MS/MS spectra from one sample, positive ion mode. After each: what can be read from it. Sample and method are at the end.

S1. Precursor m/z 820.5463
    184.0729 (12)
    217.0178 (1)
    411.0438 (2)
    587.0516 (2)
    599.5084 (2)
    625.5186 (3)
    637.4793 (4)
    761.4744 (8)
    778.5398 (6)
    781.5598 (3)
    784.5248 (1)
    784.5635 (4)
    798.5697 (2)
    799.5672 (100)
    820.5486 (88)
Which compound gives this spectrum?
Ion formula probably C46H79NO9P+. A better scan would help confirm this. Some main peaks are unassigned, so the spectrum may be mixed. Retention 5.3 min.

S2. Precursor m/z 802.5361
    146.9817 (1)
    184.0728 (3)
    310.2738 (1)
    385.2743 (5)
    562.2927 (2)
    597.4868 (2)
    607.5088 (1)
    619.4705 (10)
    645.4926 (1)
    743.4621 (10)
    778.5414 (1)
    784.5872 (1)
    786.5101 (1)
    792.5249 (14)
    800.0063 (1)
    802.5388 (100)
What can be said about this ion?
Ion formula probably C46H77NO8P+. Class: Glycerophospholipids. Retention 5.5 min.
Annotated peaks: 310.2738 = C19H36NO2+ | 385.2743 = C25H37O3+ | 562.2927 = C30H45NO7P+ | 743.4621 = C43H68O8P+ (C3H9N lost) | 786.5101 = C45H73NO8P+ (CH4 lost) | 802.5388 = C46H77NO8P+ (precursor)

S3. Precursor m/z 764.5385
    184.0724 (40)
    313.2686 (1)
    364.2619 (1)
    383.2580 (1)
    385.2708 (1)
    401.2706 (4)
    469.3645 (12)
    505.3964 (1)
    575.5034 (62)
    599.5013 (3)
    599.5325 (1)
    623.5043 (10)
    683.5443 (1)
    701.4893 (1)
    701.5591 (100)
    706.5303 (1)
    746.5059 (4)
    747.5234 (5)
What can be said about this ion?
Ion formula probably C40H79NO10P+. Class: Glycerophospholipids. A better scan would help confirm this. Retention 5.4 min.
Annotated peaks: 401.2706 = C25H37O4+ | 469.3645 = C24H54O6P+ | 575.5034 = C37H67O4+ (C3H12NO6P lost)

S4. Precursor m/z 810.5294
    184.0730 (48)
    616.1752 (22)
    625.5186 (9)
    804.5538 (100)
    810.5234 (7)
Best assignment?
Ion formula probably C44H77NO10P+. Some main peaks are unassigned, so the spectrum may be mixed. Retention 5.6 min.

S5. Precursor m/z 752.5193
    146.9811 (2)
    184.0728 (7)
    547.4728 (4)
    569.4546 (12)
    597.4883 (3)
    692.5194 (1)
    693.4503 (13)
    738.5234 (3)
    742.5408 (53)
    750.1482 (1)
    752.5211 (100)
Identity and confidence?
Ion formula probably C42H75NO8P+. A better scan would help confirm this. Retention 5.7 min.

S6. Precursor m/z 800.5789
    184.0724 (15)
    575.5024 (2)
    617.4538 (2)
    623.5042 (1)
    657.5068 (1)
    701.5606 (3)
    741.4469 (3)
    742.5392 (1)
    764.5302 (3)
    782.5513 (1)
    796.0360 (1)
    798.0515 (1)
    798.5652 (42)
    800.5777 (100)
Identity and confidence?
Ion formula probably C44H83NO9P+. A better scan would help confirm this. Retention 5.5 min.

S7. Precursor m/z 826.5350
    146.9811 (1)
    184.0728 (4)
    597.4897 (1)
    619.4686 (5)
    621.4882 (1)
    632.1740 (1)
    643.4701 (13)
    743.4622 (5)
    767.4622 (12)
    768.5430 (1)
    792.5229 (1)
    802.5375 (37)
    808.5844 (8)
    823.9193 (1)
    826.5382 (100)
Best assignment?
Probably PC 38:7, C46H78NO8P, as [M+Na]+. Retention 5.5 min.
Annotated peaks: 767.4622 = C43H69NaO8P+ (C3H9N lost) | 826.5382 = C46H78NNaO8P+ (precursor)

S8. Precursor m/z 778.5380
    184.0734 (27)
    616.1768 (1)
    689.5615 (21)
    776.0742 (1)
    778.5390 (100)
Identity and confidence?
Ion C44H77NO8P+, likely [M+H]+ of C44H76NO8P; structure open. Class: Glycerophospholipids. Retention 5.5 min.

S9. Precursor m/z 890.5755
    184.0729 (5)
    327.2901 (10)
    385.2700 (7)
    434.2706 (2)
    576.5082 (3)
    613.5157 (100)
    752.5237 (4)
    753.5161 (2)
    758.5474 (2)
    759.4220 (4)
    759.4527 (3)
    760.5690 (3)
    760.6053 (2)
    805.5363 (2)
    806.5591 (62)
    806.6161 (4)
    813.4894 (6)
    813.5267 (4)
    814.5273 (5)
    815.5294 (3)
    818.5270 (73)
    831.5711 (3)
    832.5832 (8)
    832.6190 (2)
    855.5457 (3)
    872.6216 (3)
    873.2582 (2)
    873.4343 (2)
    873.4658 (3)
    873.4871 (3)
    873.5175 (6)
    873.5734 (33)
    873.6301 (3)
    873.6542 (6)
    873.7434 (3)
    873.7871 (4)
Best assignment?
Ion formula probably C46H85NO13P+. Retention 5.6 min.
Annotated peaks: 327.2901 = C20H39O3+ | 385.2700 = C18H42O6P+ | 613.5157 = C40H69O4+ | 752.5237 = C42H75NO8P+ (C4H10O5 lost) | 813.4894 = C43H74O12P+ (C3H11NO lost) | 818.5270 = C43H79O12P+• | 873.5734 = C46H84NO12P+•

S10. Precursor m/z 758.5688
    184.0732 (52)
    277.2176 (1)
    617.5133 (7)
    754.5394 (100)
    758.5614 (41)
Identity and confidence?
Composition C42H81NO8P+; not identified further. Some main peaks are unassigned, so the spectrum may be mixed. Retention 5.5 min.

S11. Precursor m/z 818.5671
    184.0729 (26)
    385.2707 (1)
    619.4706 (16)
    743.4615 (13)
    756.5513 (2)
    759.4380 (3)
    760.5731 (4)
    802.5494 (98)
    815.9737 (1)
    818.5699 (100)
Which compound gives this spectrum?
Ion formula probably C47H81NO8P+. Retention 5.7 min.
Annotated peaks: 802.5494 = C47H79O8P+• | 818.5699 = C47H81NO8P+ (precursor)

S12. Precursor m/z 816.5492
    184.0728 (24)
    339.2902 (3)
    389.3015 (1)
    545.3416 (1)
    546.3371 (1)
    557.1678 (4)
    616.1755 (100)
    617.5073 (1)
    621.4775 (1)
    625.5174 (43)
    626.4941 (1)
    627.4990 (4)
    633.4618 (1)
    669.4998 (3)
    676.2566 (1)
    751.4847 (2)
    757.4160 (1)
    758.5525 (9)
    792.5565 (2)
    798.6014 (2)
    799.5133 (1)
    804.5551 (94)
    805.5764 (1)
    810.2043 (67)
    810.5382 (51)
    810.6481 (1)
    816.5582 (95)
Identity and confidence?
Ion formula probably C47H79NO8P+. A better scan would help confirm this. Retention 5.5 min.

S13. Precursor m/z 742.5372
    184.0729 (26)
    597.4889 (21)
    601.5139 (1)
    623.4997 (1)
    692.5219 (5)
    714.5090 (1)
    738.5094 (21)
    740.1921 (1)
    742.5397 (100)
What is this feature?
Ion formula probably C41H77NO8P+. A better scan would help confirm this. Retention 5.7 min.
Annotated peaks: 692.5219 = C37H75NO8P+ (C4H2 lost) | 742.5397 = C41H77NO8P+ (precursor)

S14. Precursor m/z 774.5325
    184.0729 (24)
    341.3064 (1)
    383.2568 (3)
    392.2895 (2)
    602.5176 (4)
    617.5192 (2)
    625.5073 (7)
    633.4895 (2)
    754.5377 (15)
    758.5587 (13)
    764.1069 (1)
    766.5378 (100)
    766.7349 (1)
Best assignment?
Ion formula probably C41H77NO10P+. A better scan would help confirm this. Some main peaks are unassigned, so the spectrum may be mixed. Retention 5.5 min.

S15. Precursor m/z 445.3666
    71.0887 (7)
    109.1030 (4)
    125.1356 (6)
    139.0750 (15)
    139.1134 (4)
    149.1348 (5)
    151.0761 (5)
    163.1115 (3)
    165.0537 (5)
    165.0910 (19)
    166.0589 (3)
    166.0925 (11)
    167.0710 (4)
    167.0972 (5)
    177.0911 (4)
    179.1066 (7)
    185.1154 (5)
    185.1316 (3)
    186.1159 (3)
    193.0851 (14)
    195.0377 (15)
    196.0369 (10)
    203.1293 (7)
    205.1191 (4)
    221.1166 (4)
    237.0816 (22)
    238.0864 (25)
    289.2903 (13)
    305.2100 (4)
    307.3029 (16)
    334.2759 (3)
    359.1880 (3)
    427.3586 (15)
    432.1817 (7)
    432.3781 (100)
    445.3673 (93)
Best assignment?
Composition C29H49O3+; not identified further. A better scan would help confirm this. Some main peaks are unassigned, so the spectrum may be mixed. Retention 5.5 min.

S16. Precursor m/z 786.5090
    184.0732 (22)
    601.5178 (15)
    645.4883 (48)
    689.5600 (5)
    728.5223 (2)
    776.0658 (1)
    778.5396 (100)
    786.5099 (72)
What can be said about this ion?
Ion formula probably C45H73NO8P+. A better scan would help confirm this. Retention 5.5 min.

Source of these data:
Organism or sample type: Rattus norvegicus
Preparation in this study: Lipid extraction from supraspinatus muscle.
Setting: left shoulder
Material: supraspinatus muscle
Health: rotator cuff tear
Time: 30 days after surgery
Dataset: Metabolomics Workbench ST000666 - GNPS - Rat Rotator Cuff Lipidomics
Repository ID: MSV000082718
